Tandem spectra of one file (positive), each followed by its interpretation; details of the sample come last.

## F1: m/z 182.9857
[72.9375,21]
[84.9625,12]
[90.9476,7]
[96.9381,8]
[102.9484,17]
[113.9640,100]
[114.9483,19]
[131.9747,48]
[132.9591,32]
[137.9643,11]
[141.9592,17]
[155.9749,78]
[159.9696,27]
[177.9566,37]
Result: Reads as inorganic or metal-containing ion. It comes off at 0.1 min.

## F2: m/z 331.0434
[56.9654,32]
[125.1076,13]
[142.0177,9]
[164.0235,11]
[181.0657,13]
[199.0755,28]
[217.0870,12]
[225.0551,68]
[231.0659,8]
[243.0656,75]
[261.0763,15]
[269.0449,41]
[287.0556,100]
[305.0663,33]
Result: Candidate ion formulas, none certain: C10H12N4O7P+, score 0.09. Small ions: 125.1076 C7H13N2+. It comes off at 0.5 min.

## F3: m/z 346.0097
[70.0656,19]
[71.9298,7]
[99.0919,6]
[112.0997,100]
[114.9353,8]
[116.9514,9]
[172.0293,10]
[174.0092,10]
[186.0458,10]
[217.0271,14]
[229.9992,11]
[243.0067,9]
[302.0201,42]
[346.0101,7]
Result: Neutral losses: CO2 to 302.0201. Small ions: 99.0919 C5H11N2+, 70.0656 C4H8N+. It comes off at 0.9 min.

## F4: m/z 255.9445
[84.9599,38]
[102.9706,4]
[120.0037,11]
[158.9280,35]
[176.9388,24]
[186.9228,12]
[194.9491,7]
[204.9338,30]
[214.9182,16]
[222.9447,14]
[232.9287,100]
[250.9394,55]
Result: Reads as inorganic or metal-containing ion. It comes off at 0.2 min.

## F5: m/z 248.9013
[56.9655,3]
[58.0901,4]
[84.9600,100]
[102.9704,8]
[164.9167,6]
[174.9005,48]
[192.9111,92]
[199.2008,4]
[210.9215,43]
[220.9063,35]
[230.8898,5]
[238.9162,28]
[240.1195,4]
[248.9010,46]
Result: Reads as inorganic or metal-containing ion. It comes off at 0.2 min.

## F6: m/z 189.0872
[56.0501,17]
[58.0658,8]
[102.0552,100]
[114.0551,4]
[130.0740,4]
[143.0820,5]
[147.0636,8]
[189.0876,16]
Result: [M+H]+ of C7H12N2O4; best candidate, uncertain: 2-[3-(carboxymethyl)imidazolidin-1-yl]acetic acid, O=C(O)CN1CCN(CC(=O)O)C1. Class: Carboxylic acids and derivatives. It comes off at 1.2 min.
Fragment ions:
  m/z 56.0501 C3H6N+ loss of C4H7NO4
  m/z 58.0658 C3H8N+ loss of C4H5NO4
  m/z 102.0552 C4H8NO2+ loss of C3H5NO2
  m/z 143.0820 C6H11N2O2+ loss of CH2O2
  m/z 189.0876 C7H13N2O4+ precursor
Candidates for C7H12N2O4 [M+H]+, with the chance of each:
  2-[3-(carboxymethyl)imidazolidin-1-yl]acetic acid, O=C(O)CN1CCN(CC(=O)O)C1: 63%
  something else: 37%

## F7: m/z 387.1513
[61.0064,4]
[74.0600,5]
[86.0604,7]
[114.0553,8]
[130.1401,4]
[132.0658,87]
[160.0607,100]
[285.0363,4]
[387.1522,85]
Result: Candidate ion formulas, none certain: C15H23N4O8+, score 0.32. Small ions: 132.0658 C5H10NO3+, 114.0553 C5H8NO2+, 86.0604 C4H8NO+. It comes off at 0.4 min.

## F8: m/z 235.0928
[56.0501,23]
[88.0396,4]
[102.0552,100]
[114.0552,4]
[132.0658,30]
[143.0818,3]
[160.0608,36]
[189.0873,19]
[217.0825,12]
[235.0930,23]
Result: Likely Ethylenediaminetriacetic acid, O=C(O)CNCCN(CC(=O)O)CC(=O)O (C8H14N2O6, [M+H]+). Class: Carboxylic acids and derivatives. It comes off at 0.6 min.
Fragment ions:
  m/z 56.0501 C3H6N+ loss of C5H9NO6
  m/z 102.0552 C4H8NO2+ loss of C4H7NO4
  m/z 132.0658 C5H10NO3+ loss of C3H5NO3
  m/z 160.0608 C6H10NO4+ loss of C2H5NO2
  m/z 189.0873 C7H13N2O4+ loss of CH2O2
  m/z 217.0825 C8H13N2O5+ loss of H2O
  m/z 235.0930 C8H15N2O6+ precursor
Candidates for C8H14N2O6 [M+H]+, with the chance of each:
  Ethylenediaminetriacetic acid, O=C(O)CNCCN(CC(=O)O)CC(=O)O: 71%
  something else: 29%

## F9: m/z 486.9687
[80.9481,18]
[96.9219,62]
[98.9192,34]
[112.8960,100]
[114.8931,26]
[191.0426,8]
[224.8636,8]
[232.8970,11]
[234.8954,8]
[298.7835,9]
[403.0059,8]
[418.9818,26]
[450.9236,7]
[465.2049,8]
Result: Reads as inorganic or metal-containing ion. It comes off at 0.3 min.

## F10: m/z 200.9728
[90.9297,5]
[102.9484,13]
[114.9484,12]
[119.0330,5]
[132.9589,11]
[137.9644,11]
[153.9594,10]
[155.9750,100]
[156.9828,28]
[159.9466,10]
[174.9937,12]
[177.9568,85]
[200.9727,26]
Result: Reads as inorganic or metal-containing ion. It comes off at 0.0 min.

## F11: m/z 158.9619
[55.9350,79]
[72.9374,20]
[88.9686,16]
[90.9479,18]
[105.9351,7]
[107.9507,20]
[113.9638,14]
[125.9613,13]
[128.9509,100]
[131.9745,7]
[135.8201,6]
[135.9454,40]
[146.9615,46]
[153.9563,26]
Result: Reads as inorganic or metal-containing ion. It comes off at 0.2 min.

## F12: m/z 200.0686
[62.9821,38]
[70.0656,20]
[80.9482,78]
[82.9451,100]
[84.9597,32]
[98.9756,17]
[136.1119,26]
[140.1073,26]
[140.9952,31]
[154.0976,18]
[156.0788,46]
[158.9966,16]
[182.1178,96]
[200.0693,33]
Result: Composition C7H15KNO3+; not identified further. Another ion of the same compound would help confirm this. It comes off at 0.3 min.

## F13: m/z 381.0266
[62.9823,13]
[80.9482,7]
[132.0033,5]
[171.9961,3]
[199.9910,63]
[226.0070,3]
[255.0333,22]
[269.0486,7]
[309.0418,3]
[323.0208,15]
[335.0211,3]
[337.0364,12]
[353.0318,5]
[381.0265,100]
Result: Tentative composition C14H10ClF4N2O4+. It comes off at 0.3 min.
Fragment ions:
  m/z 269.0486 C12H9F2NO4+•
  m/z 309.0418 C12H10ClF4N2O+ loss of C2O3
  m/z 323.0208 C12H8ClF4N2O2+ loss of C2H2O2
  m/z 335.0211 C13H8ClF4N2O2+ loss of CH2O2
  m/z 337.0364 C13H10ClF4N2O2+ loss of CO2
  m/z 353.0318 C13H10ClF4N2O3+ loss of CO
  m/z 381.0265 C14H10ClF4N2O4+ precursor
Candidates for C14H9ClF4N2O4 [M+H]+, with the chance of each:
  flufenpyr, Cc1c(C(F)(F)F)cnn(-c2cc(OCC(=O)O)c(Cl)cc2F)c1=O: 23%
  something else: 77%

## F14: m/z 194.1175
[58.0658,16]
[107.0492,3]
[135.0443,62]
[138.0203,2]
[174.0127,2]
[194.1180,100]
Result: [M]+ of C11H16NO2; best candidate, uncertain: (4-carboxyphenyl)methyl-trimethylazanium, C[N+](C)(C)Cc1ccc(C(=O)O)cc1. It comes off at 0.5 min.
Fragment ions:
  m/z 58.0658 C3H8N+ loss of C8H8O2
  m/z 107.0492 C7H7O+ loss of C4H9NO
  m/z 135.0443 C8H7O2+ loss of C3H9N
  m/z 194.1180 C11H16NO2+ precursor
Candidates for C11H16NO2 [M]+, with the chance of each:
  (4-carboxyphenyl)methyl-trimethylazanium, C[N+](C)(C)Cc1ccc(C(=O)O)cc1: 58%
  (3-carboxyphenyl)methyl-trimethylazanium, C[N+](C)(C)Cc1cccc(C(=O)O)c1: 6%
  something else: 36%

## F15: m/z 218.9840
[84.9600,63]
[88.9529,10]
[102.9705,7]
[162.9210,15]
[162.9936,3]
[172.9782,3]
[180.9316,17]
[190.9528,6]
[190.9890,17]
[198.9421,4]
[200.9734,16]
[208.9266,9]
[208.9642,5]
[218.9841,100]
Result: Reads as inorganic or metal-containing ion. It comes off at 0.2 min.

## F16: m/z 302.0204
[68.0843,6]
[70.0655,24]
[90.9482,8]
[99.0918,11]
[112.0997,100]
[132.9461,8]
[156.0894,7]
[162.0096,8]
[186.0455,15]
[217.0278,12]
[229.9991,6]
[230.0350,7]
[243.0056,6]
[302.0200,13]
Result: Small ions: 99.0918 C5H11N2+, 70.0655 C4H8N+. It comes off at 0.0 min.

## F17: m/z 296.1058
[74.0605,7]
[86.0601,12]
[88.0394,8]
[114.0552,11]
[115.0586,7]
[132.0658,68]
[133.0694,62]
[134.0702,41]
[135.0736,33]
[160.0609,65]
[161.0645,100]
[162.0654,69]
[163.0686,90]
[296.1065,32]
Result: Small ions: 132.0658 C5H10NO3+, 114.0552 C5H8NO2+, 88.0394 C3H6NO2+, 86.0601 C4H8NO+, 74.0605 C3H8NO+. It comes off at 0.5 min.

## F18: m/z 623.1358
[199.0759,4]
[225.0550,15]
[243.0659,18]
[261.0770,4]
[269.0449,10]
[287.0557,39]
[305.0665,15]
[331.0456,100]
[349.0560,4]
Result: Candidate ion formulas, none certain: C26H27N2O16+, score 0.12. It comes off at 0.4 min.

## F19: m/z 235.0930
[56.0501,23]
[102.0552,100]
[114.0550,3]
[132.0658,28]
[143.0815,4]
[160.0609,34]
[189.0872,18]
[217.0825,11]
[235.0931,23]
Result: Likely Ethylenediaminetriacetic acid, O=C(O)CNCCN(CC(=O)O)CC(=O)O (C8H14N2O6, [M+H]+). Class: Carboxylic acids and derivatives. It comes off at 1.1 min.
Fragment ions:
  m/z 56.0501 C3H6N+ loss of C5H9NO6
  m/z 102.0552 C4H8NO2+ loss of C4H7NO4
  m/z 132.0658 C5H10NO3+ loss of C3H5NO3
  m/z 160.0609 C6H10NO4+ loss of C2H5NO2
  m/z 189.0872 C7H13N2O4+ loss of CH2O2
  m/z 217.0825 C8H13N2O5+ loss of H2O
  m/z 235.0931 C8H15N2O6+ precursor
Candidates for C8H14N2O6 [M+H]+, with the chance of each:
  Ethylenediaminetriacetic acid, O=C(O)CNCCN(CC(=O)O)CC(=O)O: 71%
  something else: 29%

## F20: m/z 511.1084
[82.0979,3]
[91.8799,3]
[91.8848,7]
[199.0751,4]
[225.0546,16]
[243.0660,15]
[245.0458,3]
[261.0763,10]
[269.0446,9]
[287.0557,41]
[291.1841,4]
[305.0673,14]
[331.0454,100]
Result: Candidate ion formulas, none certain: C22H23O14+, score 0.85. The first would be C22H22O14 as [M+H]+. Assuming C22H23O14+: fragments: 331.0454 C16H11O8+, 305.0673 C15H13O7+, 287.0557 C15H11O6+, 269.0446 C15H9O5+, 261.0763 C14H13O5+, 243.0660 C14H11O4+, 225.0546 C14H9O3+. Neutral losses: C6H12O6 to 331.0454. It comes off at 0.4 min.

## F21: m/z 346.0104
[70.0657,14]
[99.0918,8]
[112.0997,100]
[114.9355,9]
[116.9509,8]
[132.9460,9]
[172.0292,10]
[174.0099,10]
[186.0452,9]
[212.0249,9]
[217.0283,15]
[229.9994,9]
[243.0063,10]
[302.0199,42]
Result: Neutral losses: CO2 to 302.0199. Small ions: 99.0918 C5H11N2+, 70.0657 C4H8N+. It comes off at 0.0 min.

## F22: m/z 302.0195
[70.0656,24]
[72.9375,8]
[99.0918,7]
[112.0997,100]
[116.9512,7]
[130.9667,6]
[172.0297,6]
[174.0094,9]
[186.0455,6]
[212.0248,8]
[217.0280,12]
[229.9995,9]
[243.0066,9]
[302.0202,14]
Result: Small ions: 99.0918 C5H11N2+, 70.0656 C4H8N+. It comes off at 0.7 min.

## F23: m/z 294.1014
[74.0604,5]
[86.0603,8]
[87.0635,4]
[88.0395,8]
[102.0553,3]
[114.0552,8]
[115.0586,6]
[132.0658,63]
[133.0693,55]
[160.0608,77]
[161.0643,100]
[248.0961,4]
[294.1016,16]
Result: Composition C10H17N2O8+; not identified further. What was isolated is the M+1 isotope of that ion. It comes off at 0.4 min.

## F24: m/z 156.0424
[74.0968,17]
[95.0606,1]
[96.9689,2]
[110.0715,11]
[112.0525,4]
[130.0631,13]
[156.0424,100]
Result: Neutral losses: CO2 to 112.0525, C3H9N to 96.9689. It comes off at 0.2 min.

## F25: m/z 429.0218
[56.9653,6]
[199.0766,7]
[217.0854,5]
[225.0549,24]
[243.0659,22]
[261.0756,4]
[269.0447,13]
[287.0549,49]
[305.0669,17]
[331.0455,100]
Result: Candidate ion formulas, none certain: C10H15N4O11P2+, score 0.47; C16H14O12P+, score 0.30. Neutral losses: H3PO4 to 331.0455. It comes off at 0.4 min.

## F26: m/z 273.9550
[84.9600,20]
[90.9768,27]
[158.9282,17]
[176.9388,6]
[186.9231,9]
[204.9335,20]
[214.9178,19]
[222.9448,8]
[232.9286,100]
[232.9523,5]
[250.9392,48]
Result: Reads as inorganic or metal-containing ion. It comes off at 0.2 min.

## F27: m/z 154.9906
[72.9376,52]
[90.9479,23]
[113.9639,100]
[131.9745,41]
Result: Reads as inorganic or metal-containing ion. It comes off at 0.1 min.

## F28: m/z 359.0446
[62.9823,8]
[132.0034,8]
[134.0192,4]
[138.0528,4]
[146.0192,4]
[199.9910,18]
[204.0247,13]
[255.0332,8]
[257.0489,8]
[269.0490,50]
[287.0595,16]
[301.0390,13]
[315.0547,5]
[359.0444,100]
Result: Candidate ion formulas, none certain: C15H11N4O5S+, score 0.34. It comes off at 0.3 min.

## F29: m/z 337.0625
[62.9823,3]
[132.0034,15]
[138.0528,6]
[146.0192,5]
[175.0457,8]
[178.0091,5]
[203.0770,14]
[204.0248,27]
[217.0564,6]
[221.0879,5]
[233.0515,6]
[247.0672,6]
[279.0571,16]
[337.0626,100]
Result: Candidate ion formulas, none certain: C9H13N4O10+, score 0.09. It comes off at 0.3 min.

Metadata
Species: Homo sapiens
Mass spectrometer: Q Exactive
Study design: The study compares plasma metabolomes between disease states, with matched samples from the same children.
Sample: extract: methanol-water 4:1; material: blood plasma; clinical group: convalescent (healthy); method: C18 reverse phase, positive mode, Q Exactive
Dataset: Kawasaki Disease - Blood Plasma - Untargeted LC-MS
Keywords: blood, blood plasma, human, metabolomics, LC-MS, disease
